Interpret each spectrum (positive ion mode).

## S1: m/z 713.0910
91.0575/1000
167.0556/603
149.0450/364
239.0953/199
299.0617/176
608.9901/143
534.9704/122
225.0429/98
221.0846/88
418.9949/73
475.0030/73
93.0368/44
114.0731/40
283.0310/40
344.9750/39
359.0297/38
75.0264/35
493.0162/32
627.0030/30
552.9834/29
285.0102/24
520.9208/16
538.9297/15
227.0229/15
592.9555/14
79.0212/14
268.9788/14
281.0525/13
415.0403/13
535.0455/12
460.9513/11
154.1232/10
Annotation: Likely siloxane background ion. Eluted at 11.2 min.

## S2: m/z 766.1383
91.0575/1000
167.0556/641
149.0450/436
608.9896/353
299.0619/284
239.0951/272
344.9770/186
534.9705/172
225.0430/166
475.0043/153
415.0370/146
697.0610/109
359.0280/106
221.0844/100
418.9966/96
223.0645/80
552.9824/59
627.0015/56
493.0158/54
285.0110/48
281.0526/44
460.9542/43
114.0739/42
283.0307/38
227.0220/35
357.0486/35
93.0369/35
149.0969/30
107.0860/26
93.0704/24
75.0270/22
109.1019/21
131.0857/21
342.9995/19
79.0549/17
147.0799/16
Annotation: Likely siloxane background ion. Eluted at 11.2 min.

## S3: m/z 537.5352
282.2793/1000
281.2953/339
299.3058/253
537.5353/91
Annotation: [M+H]+ of C34H68N2O2; probably N-[2-(hexadecanoylamino)ethyl]hexadecanamide, CCCCCCCCCCCCCCCC(=O)NCCNC(=O)CCCCCCCCCCCCCCC or a near isomer. Class: Fatty Acyls. Eluted at 11.2 min.
Ranked candidates for C34H68N2O2 [M+H]+: N-[2-(hexadecanoylamino)ethyl]hexadecanamide, CCCCCCCCCCCCCCCC(=O)NCCNC(=O)CCCCCCCCCCCCCCC (73%); 2-hexyl-N-[2-(2-hexyldecanoylamino)ethyl]decanamide, CCCCCCCCC(CCCCCC)C(=O)NCCNC(=O)C(CCCCCC)CCCCCCCC (4%); none of these (23%)
Peak formulas, by exact mass: 281.2953 C18H37N2+; 282.2793 C18H36NO+; 299.3058 C18H39N2O+; 537.5353 C34H69N2O2+ (precursor)

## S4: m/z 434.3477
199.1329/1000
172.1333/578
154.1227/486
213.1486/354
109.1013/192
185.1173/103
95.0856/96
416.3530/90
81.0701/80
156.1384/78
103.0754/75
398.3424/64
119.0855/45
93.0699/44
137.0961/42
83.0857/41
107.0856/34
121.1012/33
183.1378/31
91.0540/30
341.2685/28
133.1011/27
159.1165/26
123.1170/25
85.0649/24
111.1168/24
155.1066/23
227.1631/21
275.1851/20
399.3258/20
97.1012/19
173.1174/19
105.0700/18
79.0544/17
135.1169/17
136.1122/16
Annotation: Best ion formula, uncertain: C23H48NO6+. A better scan would help confirm this. Eluted at 11.2 min.
Peak formulas, by exact mass: 81.0701 C6H9+; 83.0857 C6H11+; 93.0699 C7H9+; 95.0856 C7H11+; 103.0754 C5H11O2+; 109.1013 C8H13+; 119.0855 C9H11+; 137.0961 C9H13O+; 154.1227 C9H16NO+; 156.1384 C9H18NO+; 172.1333 C9H18NO2+; 185.1173 C10H17O3+; 199.1329 C11H19O3+; 213.1486 C12H21O3+

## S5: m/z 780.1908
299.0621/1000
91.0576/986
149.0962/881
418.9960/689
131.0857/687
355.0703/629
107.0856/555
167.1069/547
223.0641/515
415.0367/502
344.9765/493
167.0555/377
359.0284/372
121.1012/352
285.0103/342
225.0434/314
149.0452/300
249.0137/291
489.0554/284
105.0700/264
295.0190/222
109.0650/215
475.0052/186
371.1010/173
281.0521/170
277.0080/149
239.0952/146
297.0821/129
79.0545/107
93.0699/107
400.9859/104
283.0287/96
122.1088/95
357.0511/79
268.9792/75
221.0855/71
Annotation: By mass alone: 167.1069 C10H15O2+, 149.0962 C10H13O+, 131.0857 C10H11+, 121.1012 C9H13+, 109.0650 C7H9O+, 107.0856 C8H11+, 105.0700 C8H9+, 93.0699 C7H9+, 79.0545 C6H7+. Eluted at 11.2 min.

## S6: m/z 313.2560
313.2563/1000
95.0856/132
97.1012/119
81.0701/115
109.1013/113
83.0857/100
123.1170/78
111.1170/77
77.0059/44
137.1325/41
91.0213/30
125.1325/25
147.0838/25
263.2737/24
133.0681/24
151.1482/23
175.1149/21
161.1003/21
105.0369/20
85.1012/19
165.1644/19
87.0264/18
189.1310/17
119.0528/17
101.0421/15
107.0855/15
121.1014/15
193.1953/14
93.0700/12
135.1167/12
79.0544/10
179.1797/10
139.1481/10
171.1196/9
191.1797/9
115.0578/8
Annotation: Best ion formula, uncertain: C19H37OS+. Eluted at 11.3 min.
Peak formulas, by exact mass: 77.0059 C2H5OS+; 79.0544 C6H7+; 81.0701 C6H9+; 83.0857 C6H11+; 85.1012 C6H13+; 87.0264 C4H7S+; 91.0213 C3H7OS+; 93.0700 C7H9+; 95.0856 C7H11+; 97.1012 C7H13+; 101.0421 C5H9S+; 105.0369 C4H9OS+; 107.0855 C8H11+; 109.1013 C8H13+; 111.1170 C8H15+; 115.0578 C6H11S+ (loss of C13H26O); 119.0528 C5H11OS+ (loss of C14H26); 121.1014 C9H13+ (loss of C10H24OS); 123.1170 C9H15+ (loss of C10H22OS); 125.1325 C9H17+ (loss of C10H20OS); 133.0681 C6H13OS+ (loss of C13H24); 135.1167 C10H15+ (loss of C9H22OS); 137.1325 C10H17+ (loss of C9H20OS); 139.1481 C10H19+ (loss of C9H18OS); 147.0838 C7H15OS+ (loss of C12H22); 151.1482 C11H19+ (loss of C8H18OS); 161.1003 C8H17OS+ (loss of C11H20); 165.1644 C12H21+ (loss of C7H16OS); 171.1196 C10H19S+ (loss of C9H18O); 175.1149 C9H19OS+ (loss of C10H18); 179.1797 C13H23+ (loss of C6H14OS); 189.1310 C10H21OS+ (loss of C9H16); 191.1797 C14H23+ (loss of C5H14OS); 193.1953 C14H25+ (loss of C5H12OS); 263.2737 C19H35+ (loss of H2OS); 313.2563 C19H37OS+ (precursor)

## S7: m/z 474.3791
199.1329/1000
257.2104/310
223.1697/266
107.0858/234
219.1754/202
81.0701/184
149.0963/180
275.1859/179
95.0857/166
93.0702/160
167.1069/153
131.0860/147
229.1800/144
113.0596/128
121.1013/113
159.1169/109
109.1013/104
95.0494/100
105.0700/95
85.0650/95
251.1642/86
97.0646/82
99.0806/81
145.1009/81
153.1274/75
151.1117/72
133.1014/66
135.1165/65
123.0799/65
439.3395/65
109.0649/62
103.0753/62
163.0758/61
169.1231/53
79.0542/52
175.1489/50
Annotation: Ion C26H52NO6+, likely [M+NH4]+ of C26H48O6; structure open. Eluted at 11.3 min.
Peak formulas, by exact mass: 79.0542 C6H7+; 81.0701 C6H9+; 85.0650 C5H9O+; 93.0702 C7H9+; 95.0494 C6H7O+; 95.0857 C7H11+; 97.0646 C6H9O+; 99.0806 C6H11O+; 103.0753 C5H11O2+; 105.0700 C8H9+; 107.0858 C8H11+; 109.0649 C7H9O+; 109.1013 C8H13+; 113.0596 C6H9O2+; 121.1013 C9H13+; 123.0799 C8H11O+; 131.0860 C10H11+; 133.1014 C10H13+; 135.1165 C10H15+; 145.1009 C11H13+; 149.0963 C10H13O+; 151.1117 C10H15O+; 153.1274 C10H17O+; 159.1169 C12H15+; 163.0758 C10H11O2+; 167.1069 C10H15O2+; 169.1231 C10H17O2+; 175.1489 C13H19+; 199.1329 C11H19O3+; 219.1754 C15H23O+; 223.1697 C14H23O2+; 229.1800 C13H25O3+; 251.1642 C15H23O3+; 257.2104 C15H29O3+; 275.1859 C14H27O5+ (loss of C12H25NO)

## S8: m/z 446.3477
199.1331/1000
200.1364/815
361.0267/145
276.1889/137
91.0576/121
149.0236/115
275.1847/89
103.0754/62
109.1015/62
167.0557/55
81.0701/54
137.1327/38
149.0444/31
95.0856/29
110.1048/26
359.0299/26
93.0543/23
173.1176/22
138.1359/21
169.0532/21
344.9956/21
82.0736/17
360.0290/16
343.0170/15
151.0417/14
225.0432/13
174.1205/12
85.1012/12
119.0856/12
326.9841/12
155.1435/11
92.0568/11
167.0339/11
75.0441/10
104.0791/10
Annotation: Best ion formula, uncertain: C24H48NO6+. Some main peaks are unassigned, so the spectrum may be mixed. Eluted at 11.3 min.

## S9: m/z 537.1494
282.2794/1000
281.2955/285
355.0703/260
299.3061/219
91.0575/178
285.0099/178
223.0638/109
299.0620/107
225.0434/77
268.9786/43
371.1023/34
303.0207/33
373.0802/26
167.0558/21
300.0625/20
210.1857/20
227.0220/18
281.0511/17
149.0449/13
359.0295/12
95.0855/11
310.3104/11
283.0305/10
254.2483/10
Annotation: Likely siloxane background ion. Eluted at 11.3 min.

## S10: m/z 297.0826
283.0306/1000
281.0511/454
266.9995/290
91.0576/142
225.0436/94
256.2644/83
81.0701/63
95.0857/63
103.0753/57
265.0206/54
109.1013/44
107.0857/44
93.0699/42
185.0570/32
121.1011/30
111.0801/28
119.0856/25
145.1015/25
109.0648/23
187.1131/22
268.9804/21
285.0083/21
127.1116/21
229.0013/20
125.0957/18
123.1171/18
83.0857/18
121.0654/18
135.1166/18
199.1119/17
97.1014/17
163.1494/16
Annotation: Probably not a sample metabolite as such: iron adduct ion, FeC10H25O4S+. Eluted at 11.3 min.

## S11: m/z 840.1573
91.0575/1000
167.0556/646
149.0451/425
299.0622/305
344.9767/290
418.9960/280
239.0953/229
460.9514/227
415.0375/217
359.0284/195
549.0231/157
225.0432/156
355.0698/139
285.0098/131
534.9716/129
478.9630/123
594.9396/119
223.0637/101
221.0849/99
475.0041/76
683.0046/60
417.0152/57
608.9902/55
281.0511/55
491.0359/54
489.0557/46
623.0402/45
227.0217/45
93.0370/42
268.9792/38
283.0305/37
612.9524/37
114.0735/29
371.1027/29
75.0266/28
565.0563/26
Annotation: Likely siloxane background ion. Eluted at 11.3 min.

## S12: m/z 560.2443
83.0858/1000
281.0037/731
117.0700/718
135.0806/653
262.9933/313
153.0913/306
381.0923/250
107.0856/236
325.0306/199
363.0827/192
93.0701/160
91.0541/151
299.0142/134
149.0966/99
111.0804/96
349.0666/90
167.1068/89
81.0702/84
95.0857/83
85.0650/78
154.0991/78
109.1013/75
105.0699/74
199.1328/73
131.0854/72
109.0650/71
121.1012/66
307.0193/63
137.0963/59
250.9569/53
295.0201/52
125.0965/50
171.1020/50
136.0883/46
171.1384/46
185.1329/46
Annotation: By mass alone: 171.1020 C9H15O3+, 167.1068 C10H15O2+, 153.0913 C9H13O2+, 149.0966 C10H13O+, 137.0963 C9H13O+, 135.0806 C9H11O+, 131.0854 C10H11+, 125.0965 C8H13O+, 121.1012 C9H13+, 117.0700 C9H9+, 111.0804 C7H11O+, 109.1013 C8H13+, 109.0650 C7H9O+, 107.0856 C8H11+, 105.0699 C8H9+, 95.0857 C7H11+, 93.0701 C7H9+, 91.0541 C7H7+, 85.0650 C5H9O+, 83.0858 C6H11+, 81.0702 C6H9+. Possible markers: 91.0541 (benzyl or tropylium). Eluted at 11.3 min.

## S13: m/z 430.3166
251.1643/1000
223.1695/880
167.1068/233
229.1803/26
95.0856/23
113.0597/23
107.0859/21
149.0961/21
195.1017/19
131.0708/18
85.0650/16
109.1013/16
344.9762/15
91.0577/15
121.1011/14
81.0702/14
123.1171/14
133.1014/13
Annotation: Formula candidates: C23H44NO6+ (score 0.53, explains 72%). Assuming C23H44NO6+: main product ions: 223.1695 C14H23O2+, 167.1068 C10H15O2+. Eluted at 11.3 min.

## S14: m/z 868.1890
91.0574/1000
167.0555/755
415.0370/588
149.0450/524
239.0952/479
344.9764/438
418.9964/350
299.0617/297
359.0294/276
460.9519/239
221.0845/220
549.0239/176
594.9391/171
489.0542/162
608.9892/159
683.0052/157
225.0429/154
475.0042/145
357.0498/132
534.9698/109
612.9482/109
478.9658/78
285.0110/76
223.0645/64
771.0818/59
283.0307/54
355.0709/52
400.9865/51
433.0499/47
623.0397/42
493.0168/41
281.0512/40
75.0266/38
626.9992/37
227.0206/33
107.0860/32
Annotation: Likely siloxane background ion. Eluted at 11.3 min.

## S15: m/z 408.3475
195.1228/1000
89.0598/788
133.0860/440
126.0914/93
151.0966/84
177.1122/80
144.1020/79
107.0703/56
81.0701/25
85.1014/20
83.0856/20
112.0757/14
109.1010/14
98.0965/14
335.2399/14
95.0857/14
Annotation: Composition C25H46NO3+; not identified further. A better scan would help confirm this. Eluted at 11.3 min.
Peak formulas, by exact mass: 107.0703 C4H11O3+; 126.0914 C7H12NO+; 144.1020 C7H14NO2+

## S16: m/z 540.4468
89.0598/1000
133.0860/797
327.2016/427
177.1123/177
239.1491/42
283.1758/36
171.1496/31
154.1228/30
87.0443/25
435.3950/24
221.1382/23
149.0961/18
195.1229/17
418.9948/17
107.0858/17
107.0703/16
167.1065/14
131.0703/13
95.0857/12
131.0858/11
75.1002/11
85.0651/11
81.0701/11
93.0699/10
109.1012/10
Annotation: Tentatively CCCCCCCCCCCCCCOCCOCCOCCOCCOCCOCCOCCO or a related isomer (C28H58O8, [M+NH4]+). Class: Organooxygen compounds. Eluted at 11.3 min.
Ranked candidates for C28H58O8 [M+NH4]+: CCCCCCCCCCCCCCOCCOCCOCCOCCOCCOCCOCCO (60%); none of these (40%)
Peak formulas, by exact mass: 239.1491 C10H23O6+; 327.2016 C14H31O8+

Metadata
Source given for the study: environmental samples
Mass spectrometer: Q Exactive
Study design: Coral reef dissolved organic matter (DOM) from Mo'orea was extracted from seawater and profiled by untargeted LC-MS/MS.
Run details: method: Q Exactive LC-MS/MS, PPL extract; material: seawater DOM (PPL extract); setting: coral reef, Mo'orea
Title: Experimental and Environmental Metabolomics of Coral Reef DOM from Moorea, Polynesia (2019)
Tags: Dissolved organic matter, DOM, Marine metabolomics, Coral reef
